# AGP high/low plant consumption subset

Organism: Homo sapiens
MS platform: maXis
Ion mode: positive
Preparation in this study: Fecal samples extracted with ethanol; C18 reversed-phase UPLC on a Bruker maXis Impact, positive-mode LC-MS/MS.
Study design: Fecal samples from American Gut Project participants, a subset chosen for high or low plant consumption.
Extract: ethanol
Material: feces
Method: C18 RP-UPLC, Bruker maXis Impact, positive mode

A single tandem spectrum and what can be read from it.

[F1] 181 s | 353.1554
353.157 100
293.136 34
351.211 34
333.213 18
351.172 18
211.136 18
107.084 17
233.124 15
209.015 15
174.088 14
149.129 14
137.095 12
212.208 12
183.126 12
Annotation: Ion formula probably C16H26NaO7+. This scan alone may not settle the call.
